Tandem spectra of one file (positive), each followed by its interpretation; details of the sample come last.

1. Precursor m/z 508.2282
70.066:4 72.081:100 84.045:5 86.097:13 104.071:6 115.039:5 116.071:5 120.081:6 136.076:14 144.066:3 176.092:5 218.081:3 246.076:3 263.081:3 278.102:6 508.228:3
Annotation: Low-mass fragments fit 136.076 C8H10NO+, 120.081 C8H10N+, 116.071 C5H10NO2+, 104.071 C4H10NO2+, 86.097 C5H12N+. No confident formula. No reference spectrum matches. Retention time: 572 s.

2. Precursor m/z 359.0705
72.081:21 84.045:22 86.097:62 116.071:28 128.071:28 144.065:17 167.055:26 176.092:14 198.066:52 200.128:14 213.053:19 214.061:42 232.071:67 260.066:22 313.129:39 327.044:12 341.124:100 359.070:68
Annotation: Losses from the precursor: CH4O to 327.044. Low-mass fragments fit 144.065 C6H10NO3+, 128.071 C6H10NO2+, 116.071 C5H10NO2+, 86.097 C5H12N+, 84.045 C4H6NO+. Often a marker: 86.097 (leucine or isoleucine immonium), 84.045 (glutamate or glutamine fragment); isomers are possible. No confident formula. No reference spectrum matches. Retention time: 566 s.

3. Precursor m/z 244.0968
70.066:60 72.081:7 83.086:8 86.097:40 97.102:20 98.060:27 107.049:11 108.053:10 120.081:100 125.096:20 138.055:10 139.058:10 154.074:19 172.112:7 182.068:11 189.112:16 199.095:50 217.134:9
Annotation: Ion formula probably C14H14NO3+. This ion alone may not settle the call. Estimated probability 0.77. Retention time: 567 s.
Fragment ions: 172.112 C12H14N+ (C2O3 lost); 138.055 C7H8NO2+; 120.081 C8H10N+; 107.049 C7H7O+; 98.060 C5H8NO+; 70.066 C4H8N+

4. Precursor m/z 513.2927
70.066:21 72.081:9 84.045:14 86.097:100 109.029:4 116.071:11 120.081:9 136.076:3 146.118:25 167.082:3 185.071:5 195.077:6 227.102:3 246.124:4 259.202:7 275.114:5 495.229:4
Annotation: Low-mass fragments fit 146.118 C7H16NO2+, 120.081 C8H10N+, 116.071 C5H10NO2+, 86.097 C5H12N+, 84.045 C4H6NO+. Often a marker: 86.097 (leucine or isoleucine immonium); isomers are possible. No confident formula. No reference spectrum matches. Retention time: 574 s.

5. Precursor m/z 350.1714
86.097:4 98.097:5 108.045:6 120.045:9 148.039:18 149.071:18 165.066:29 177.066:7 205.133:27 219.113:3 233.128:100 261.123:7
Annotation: Ion formula probably C17H24N3O5+. Estimated probability 0.58. Retention time: 567 s.
Fragment ions: 261.123 C14H17N2O3+ (C3H7NO2 lost); 233.128 C13H17N2O2+; 205.133 C12H17N2O+; 177.066 C9H9N2O2+; 165.066 C8H9N2O2+; 149.071 C8H9N2O+; 148.039 C8H6NO2+; 120.045 C7H6NO+; 108.045 C6H6NO+; 98.097 C6H12N+

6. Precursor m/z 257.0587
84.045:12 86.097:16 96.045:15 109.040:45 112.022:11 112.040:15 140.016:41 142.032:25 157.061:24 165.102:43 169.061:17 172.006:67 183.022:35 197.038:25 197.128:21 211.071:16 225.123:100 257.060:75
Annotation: Losses from the precursor: C2H4O2 to 197.038. Low-mass fragments fit 169.061 C7H9N2O3+, 165.102 C9H13N2O+, 157.061 C6H9N2O3+, 112.040 C5H6NO2+, 109.040 C5H5N2O+, 96.045 C5H6NO+, 84.045 C4H6NO+. No confident formula. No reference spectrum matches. Retention time: 564 s.

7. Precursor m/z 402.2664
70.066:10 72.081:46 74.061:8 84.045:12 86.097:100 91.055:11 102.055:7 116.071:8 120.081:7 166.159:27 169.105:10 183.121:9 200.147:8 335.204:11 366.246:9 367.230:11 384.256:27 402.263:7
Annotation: Losses from the precursor: H2O to 384.256, H2O + NH3 to 367.230. Low-mass fragments fit 166.159 C11H20N+, 120.081 C8H10N+, 116.071 C5H10NO2+, 102.055 C4H8NO2+, 91.055 C7H7+, 86.097 C5H12N+, 84.045 C4H6NO+. Often a marker: 86.097 (leucine or isoleucine immonium); isomers are possible. No confident formula. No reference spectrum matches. Retention time: 571 s.

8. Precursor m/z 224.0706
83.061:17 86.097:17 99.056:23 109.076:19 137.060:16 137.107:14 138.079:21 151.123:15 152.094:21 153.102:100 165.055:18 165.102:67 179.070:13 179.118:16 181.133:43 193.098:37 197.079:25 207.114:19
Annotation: Low-mass fragments fit 109.076 C6H9N2+, 99.056 C4H7N2O+, 86.097 C5H12N+, 83.061 C4H7N2+. Often a marker: 86.097 (leucine or isoleucine immonium); isomers are possible. No confident formula. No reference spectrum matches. Retention time: 567 s.

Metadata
MS platform: Q Exactive
Study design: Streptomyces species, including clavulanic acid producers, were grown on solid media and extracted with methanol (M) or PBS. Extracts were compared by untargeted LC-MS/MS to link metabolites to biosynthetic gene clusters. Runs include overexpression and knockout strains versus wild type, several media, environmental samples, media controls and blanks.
Extract: methanol
Run type: medium control
Data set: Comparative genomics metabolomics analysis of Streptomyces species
Keywords: Clavulanic acid, Streptomyces, Microbial metabolomics
